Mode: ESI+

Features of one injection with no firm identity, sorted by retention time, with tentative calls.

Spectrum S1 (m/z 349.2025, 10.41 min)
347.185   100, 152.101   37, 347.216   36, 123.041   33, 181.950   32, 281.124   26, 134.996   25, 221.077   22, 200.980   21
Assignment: Tentative composition C21H25N4O+.

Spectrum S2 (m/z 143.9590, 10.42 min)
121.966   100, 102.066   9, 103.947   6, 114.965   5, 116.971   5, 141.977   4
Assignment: Likely inorganic or metal-containing ion. This scan alone may not settle the call.

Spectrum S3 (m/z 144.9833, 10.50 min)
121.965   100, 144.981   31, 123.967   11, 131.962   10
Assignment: Likely inorganic or metal-containing ion.
